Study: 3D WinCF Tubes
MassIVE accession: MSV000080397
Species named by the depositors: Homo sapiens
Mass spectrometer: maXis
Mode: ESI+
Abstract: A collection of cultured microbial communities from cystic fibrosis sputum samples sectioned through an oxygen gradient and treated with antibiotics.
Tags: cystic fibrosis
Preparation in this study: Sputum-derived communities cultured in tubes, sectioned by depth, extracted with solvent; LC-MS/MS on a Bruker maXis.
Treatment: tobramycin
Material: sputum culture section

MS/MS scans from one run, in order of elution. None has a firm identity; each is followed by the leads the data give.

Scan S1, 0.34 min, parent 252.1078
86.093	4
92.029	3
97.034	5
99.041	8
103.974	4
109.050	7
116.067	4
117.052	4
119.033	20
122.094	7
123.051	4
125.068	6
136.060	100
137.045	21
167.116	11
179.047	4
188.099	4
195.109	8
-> [M+H]+ of C10H13N5O3; best candidate, uncertain: Deoxyadenosine, Nc1ncnc2c1ncn2C1CC(O)C(CO)O1.
Peaks: 109.050 = C4H5N4+ | 119.033 = C5H3N4+ | 136.060 = C5H6N5+ | 137.045 = C5H5N4O+
Possible structures for C10H13N5O3 [M+H]+ (probability): Deoxyadenosine, Nc1ncnc2c1ncn2C1CC(O)C(CO)O1: 57% | 5'-deoxyadenosine, CC1OC(n2cnc3c(N)ncnc32)C(O)C1O: 4% | cordycepin, Nc1ncnc2c1ncn2C1OC(CO)CC1O: 4% | other: 35%

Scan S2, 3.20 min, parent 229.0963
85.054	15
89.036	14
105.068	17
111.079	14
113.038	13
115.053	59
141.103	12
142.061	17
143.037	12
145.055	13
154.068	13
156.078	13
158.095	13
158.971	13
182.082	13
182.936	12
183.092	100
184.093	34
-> Tentative composition C13H13N2O2+.

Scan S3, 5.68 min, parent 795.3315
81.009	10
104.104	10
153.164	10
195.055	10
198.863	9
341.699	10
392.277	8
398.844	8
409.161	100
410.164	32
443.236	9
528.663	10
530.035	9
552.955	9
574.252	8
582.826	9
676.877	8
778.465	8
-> Tentative composition C44H52NaO12+. Another ion of the same compound would help confirm this.
Peaks: 153.164 = C11H21+

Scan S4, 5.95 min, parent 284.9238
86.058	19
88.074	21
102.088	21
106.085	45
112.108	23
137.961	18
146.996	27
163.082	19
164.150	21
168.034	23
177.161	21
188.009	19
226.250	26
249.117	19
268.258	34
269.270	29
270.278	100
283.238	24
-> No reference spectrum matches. No confident formula.

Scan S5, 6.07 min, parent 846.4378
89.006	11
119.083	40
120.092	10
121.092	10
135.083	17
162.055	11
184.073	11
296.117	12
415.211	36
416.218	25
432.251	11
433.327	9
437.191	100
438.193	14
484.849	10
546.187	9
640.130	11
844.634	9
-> Tentative composition C48H64NO12+. Another ion of the same compound would help confirm this.
Peaks: 162.055 = C9H8NO2+ | 415.211 = C24H31O6+ | 432.251 = C28H34NO3+ | 433.327 = C27H45O4+

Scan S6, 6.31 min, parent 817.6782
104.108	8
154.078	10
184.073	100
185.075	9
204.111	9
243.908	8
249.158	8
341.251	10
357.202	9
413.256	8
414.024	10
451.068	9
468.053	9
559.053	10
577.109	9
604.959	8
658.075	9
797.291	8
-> Likely the lipid PC O-38:2 (C46H90NO7P, [M+NH4]+).
Peaks: 104.108 = C5H14NO+ | 249.158 = C14H21N2O2+

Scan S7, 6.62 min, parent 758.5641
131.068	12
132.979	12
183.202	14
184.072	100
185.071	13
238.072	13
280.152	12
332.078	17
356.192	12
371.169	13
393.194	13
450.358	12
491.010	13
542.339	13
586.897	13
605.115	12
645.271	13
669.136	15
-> A weak lead: PC 34:2, C42H80NO8P, [M+H]+. This scan alone may not settle the call.
Peaks: 238.072 = C11H12NO5+ | 280.152 = C15H22NO4+ | 450.358 = C27H48NO4+

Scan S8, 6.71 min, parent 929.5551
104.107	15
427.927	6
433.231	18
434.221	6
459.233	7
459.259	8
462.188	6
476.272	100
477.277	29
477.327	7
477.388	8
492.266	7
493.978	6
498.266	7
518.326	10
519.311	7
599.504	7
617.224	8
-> Tentative composition C42H88N2NaO14P2+. Another ion of the same compound would help confirm this.
Peaks: 104.107 = C5H14NO+ | 617.224 = C21H44N2NaO13P2+

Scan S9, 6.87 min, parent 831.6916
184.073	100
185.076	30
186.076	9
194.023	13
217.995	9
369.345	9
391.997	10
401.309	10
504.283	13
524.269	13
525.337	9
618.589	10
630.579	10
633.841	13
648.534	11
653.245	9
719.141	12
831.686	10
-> Tentative composition C47H96N2O7P+. This scan alone may not settle the call.
Peaks: 369.345 = C22H45N2O2+ | 618.589 = C37H81NO3P+ | 648.534 = C36H75NO6P+

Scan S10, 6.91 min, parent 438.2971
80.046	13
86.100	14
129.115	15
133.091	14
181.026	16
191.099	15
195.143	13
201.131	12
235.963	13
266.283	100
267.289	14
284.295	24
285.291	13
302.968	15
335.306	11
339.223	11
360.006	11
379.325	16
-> Tentative composition C21H45NO6P+.

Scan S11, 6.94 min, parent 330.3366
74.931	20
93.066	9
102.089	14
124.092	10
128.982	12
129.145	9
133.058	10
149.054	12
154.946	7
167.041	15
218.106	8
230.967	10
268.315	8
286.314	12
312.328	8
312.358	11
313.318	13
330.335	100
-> Tentative composition C20H44NO2+. This scan alone may not settle the call. Much of the strong signal is not assigned to this ion.

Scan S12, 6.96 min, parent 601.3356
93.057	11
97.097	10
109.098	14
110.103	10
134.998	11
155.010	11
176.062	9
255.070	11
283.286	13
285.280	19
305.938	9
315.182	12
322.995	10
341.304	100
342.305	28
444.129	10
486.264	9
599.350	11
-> A weak lead: LPI 18:0, C27H53O12P, [M+H]+.
Peaks: 155.010 = C3H8O5P+ | 255.070 = C8H15O9+ | 285.280 = C18H37O2+ | 341.304 = C21H41O3+

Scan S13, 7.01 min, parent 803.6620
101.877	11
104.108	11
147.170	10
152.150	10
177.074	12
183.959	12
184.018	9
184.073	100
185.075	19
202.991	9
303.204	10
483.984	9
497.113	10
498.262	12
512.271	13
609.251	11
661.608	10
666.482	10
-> Likely the lipid SM 40:0;O4 (C45H93N2O8P, [M+H-H2O]+).

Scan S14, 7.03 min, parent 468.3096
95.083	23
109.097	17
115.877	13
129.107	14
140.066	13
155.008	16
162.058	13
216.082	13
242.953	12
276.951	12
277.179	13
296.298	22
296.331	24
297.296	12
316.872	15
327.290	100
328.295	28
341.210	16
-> Ion formula C22H47NO7P+; adduct and structure open.

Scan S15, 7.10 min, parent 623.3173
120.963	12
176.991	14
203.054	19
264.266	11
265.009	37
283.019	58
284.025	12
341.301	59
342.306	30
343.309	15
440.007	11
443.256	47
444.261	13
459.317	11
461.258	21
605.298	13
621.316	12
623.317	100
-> Tentative composition C27H53NaO12P+.
Peaks: 176.991 = C3H7NaO5P+ | 203.054 = C8H11O6+ | 341.301 = C21H41O3+ | 443.256 = C21H41NaO6P+ | 459.317 = C23H49NaO5P+ | 623.317 = precursor

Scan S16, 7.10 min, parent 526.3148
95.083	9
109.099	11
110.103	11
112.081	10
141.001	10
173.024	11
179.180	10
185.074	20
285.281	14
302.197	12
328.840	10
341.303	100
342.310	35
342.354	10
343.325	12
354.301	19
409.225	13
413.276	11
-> Likely the lipid LPS 18:0 (C24H48NO9P, [M+H]+).
Peaks: 109.099 = C8H13+ | 179.180 = C13H23+ | 302.197 = C15H28NO5+ | 341.303 = C21H41O3+ | 354.301 = C21H40NO3+

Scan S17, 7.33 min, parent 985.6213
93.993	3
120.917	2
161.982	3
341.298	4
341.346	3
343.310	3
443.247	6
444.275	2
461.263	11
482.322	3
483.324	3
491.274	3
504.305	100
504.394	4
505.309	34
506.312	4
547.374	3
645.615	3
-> Tentative composition C46H96N2NaO14P2+.

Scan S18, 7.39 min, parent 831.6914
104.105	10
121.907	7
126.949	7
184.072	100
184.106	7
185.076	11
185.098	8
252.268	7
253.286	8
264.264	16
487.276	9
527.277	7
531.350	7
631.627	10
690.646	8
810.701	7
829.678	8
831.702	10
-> Ion C47H96N2O7P+, likely [M+NH4]+ of C47H92NO7P; structure open.
Peaks: 104.105 = C5H14NO+ | 252.268 = C17H34N+ | 690.646 = C41H89NO4P+ | 831.702 = precursor

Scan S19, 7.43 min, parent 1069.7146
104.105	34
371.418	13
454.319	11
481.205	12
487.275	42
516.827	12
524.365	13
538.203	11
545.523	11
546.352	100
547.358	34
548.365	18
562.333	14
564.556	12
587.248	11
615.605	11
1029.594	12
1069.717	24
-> Ion formula C52H108N2NaO14P2+; adduct and structure open. Another ion of the same compound would help confirm this. Much of the strong signal is not assigned to this ion.

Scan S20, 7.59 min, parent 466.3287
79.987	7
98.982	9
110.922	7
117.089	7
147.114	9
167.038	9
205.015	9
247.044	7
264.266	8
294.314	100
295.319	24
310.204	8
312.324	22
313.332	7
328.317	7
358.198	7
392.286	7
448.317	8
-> A weak lead: LPE O-18:1, C23H48NO6P, [M+H]+.
Peaks: 117.089 = C6H13O2+ | 264.266 = C18H34N+ | 294.314 = C20H40N+ | 312.324 = C20H42NO+ | 328.317 = C20H42NO2+ | 448.317 = C23H47NO5P+ (H2O lost)

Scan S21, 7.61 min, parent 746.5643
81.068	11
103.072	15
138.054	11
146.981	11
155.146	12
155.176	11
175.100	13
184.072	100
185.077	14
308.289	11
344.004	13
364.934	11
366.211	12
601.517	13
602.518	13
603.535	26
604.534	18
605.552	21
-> Tentative composition C41H81NO8P+.
Peaks: 81.068 = C6H9+ | 138.054 = C7H8NO2+ | 601.517 = C39H69O4+ | 603.535 = C39H71O4+ | 605.552 = C39H73O4+

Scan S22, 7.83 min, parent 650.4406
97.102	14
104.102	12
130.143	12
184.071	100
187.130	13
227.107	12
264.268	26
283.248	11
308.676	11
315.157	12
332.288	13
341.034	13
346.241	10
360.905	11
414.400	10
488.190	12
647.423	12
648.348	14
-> A weak lead: PC 25:1;O, C33H64NO9P, [M+H]+.
Peaks: 97.102 = C7H13+ | 227.107 = C15H15O2+ | 264.268 = C18H34N+

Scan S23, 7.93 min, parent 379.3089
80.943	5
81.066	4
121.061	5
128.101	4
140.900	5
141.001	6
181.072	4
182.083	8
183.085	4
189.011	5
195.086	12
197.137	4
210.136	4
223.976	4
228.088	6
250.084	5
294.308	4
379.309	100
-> Tentative composition C24H40N2Na+. This scan alone may not settle the call.

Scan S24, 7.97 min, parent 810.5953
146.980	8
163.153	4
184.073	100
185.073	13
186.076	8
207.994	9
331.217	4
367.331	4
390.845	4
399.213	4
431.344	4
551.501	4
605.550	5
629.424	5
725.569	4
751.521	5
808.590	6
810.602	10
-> Likely the lipid PC 38:4 (C46H84NO8P, [M+H]+).
Peaks: 551.501 = C35H67O4+ | 605.550 = C39H73O4+ | 751.521 = C43H76O8P+ (C3H9N lost) | 810.602 = precursor

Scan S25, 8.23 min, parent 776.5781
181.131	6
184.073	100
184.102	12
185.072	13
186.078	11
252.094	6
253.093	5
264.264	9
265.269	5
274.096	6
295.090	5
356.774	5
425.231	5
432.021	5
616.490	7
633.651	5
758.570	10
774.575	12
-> Tentative composition C42H83NO9P+.
Peaks: 758.570 = C42H81NO8P+ (H2O lost)
